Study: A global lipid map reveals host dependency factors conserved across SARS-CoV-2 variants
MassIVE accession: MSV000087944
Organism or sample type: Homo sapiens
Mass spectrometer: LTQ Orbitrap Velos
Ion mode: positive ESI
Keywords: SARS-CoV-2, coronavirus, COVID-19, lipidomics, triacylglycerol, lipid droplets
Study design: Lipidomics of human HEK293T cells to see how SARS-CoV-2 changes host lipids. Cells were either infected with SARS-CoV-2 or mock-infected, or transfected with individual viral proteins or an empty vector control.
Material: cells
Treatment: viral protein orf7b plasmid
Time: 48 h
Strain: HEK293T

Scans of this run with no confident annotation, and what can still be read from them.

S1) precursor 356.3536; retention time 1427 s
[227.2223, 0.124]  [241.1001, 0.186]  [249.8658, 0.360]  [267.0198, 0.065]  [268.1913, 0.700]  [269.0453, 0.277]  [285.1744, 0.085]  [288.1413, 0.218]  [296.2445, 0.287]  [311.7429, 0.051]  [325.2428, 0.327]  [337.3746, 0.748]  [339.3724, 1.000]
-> Ion formula C22H46NO2+; adduct and structure open. Some main peaks are unassigned, so the spectrum may be mixed.

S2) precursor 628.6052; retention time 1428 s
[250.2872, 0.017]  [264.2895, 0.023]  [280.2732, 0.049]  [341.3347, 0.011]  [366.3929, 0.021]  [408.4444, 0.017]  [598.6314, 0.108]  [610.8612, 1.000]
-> Reads as inorganic or metal-containing ion. (p = 0.80)

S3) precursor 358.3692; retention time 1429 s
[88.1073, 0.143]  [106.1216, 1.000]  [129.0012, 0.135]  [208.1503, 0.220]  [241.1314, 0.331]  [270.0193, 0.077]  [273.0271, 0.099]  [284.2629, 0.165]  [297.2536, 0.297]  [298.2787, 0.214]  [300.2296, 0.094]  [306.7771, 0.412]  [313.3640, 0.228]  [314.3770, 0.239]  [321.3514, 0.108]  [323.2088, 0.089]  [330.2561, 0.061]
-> Tentative composition C22H48NO2+.

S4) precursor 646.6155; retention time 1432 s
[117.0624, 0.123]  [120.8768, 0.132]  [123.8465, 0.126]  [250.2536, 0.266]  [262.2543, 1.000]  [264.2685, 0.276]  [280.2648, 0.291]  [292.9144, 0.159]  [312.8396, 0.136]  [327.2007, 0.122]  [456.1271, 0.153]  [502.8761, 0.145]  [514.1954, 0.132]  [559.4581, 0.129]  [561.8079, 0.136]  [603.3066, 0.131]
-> [M+H]+ of Cer 42:3;O2, C42H79NO3.

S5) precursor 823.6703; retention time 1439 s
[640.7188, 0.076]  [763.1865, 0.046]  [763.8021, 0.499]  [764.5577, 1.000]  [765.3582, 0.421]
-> Ion formula C46H93N2NaO6P+; adduct and structure open. A better scan would help confirm this. Some main peaks are unassigned, so the spectrum may be mixed.

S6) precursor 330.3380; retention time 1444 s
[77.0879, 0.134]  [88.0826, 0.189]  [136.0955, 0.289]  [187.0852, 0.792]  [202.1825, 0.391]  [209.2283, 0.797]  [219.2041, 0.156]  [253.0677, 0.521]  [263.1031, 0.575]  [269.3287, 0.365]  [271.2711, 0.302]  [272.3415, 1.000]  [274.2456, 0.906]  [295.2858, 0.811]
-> Tentative composition C20H44NO2+. Some main peaks are unassigned, so the spectrum may be mixed.

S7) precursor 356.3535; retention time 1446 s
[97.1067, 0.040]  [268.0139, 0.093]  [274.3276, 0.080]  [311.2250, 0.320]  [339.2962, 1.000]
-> Ion formula C22H46NO2+; adduct and structure open.

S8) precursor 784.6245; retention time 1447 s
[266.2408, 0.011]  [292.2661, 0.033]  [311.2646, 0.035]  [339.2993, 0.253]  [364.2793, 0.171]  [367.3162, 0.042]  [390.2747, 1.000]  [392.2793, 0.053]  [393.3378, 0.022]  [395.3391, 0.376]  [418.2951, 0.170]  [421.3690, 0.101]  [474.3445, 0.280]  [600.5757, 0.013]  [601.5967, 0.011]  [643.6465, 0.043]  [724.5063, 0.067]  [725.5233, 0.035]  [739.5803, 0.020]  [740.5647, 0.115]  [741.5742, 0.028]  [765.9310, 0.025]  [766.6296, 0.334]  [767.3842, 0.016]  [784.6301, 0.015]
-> Tentative composition C45H87NO7P+.

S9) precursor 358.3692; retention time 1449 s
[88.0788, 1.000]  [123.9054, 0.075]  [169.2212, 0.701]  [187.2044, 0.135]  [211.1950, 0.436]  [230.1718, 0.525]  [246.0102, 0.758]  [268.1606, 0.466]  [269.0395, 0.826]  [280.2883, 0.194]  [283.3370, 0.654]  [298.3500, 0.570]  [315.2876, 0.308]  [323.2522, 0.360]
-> Tentative composition C22H48NO2+.

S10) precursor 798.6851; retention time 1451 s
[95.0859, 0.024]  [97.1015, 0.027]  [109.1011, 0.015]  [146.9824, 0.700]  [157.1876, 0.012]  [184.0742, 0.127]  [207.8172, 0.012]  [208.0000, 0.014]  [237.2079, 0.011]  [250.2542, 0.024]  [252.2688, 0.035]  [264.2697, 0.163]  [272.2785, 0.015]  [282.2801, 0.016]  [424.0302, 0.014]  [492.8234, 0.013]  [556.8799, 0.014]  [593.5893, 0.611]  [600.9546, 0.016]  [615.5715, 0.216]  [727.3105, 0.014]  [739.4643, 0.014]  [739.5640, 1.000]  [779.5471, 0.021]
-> Tentative composition C47H92NO8+. A better scan would help confirm this.

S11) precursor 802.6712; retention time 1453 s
[168.0284, 0.017]  [184.0376, 1.000](C4H11NO5P+)  [661.7358, 0.012]  [759.5764, 0.062]  [760.6579, 0.033]  [784.9317, 0.011]
-> Likely formula C46H92NO7P ([M+H]+, ion C46H93NO7P+). A better scan would help confirm this. (p = 0.77)

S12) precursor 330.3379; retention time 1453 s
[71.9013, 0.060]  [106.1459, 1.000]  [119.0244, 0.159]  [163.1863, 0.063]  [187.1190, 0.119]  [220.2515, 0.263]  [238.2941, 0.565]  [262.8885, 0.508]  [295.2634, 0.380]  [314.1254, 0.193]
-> Tentative composition C20H44NO2+. Some main peaks are unassigned, so the spectrum may be mixed.

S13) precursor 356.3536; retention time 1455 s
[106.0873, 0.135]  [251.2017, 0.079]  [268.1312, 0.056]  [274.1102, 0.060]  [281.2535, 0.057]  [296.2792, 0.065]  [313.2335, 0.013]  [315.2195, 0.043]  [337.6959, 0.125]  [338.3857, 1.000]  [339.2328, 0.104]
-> Likely formula C22H45NO2 ([M+H]+, ion C22H46NO2+). Some main peaks are unassigned, so the spectrum may be mixed.

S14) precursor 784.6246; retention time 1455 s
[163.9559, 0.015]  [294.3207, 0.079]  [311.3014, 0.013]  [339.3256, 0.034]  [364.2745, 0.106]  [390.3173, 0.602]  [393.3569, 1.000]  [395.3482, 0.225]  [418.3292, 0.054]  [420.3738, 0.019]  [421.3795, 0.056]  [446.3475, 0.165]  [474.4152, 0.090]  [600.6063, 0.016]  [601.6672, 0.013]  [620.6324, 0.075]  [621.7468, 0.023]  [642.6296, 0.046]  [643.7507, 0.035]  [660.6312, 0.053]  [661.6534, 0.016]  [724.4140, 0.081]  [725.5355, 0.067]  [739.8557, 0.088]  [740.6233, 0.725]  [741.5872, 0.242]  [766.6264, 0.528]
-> Ion formula C45H87NO7P+; adduct and structure open. A better scan would help confirm this.

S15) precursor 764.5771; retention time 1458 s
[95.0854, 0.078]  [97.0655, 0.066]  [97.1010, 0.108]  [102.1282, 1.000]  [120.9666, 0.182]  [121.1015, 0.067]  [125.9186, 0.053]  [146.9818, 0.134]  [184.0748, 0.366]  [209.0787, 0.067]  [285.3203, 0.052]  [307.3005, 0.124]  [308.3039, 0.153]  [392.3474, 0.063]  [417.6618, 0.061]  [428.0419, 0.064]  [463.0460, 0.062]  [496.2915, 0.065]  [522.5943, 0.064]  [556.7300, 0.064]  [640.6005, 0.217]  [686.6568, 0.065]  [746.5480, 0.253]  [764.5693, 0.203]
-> Low-mass fragments fit 121.1015 C9H13+, 102.1282 C6H16N+, 97.0655 C6H9O+.

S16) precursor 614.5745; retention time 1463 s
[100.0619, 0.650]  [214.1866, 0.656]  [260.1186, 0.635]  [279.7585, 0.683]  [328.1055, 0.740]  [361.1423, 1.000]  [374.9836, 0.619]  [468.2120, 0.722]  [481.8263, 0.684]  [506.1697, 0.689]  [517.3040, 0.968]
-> Tentative composition C37H76NO5+. A better scan would help confirm this.

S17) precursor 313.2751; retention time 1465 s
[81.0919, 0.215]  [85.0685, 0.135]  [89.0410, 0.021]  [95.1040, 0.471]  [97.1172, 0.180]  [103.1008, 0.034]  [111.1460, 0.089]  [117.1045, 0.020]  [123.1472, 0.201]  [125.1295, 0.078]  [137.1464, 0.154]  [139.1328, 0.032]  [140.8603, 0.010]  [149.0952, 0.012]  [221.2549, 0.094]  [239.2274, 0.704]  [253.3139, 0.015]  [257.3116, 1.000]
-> Ion formula C19H37O3+; adduct and structure open. A better scan would help confirm this. Some main peaks are unassigned, so the spectrum may be mixed.

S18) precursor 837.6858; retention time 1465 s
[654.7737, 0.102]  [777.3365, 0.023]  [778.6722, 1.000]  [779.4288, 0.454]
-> Likely formula C47H95N2O6P ([M+Na]+, ion C47H95N2NaO6P+). A better scan would help confirm this. (p = 0.78)

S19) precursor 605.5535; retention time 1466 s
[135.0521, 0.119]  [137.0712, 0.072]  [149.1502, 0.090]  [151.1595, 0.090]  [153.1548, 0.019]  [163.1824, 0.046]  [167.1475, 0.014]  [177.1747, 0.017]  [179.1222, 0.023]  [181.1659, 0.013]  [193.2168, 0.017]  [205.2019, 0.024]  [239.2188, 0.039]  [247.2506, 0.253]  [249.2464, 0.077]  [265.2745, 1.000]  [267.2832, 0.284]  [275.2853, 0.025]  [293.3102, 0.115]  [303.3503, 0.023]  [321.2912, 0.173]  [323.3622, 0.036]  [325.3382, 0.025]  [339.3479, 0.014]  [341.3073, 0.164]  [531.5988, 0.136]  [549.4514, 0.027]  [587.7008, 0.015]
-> Tentative composition C39H73O4+. A better scan would help confirm this. Some main peaks are unassigned, so the spectrum may be mixed.
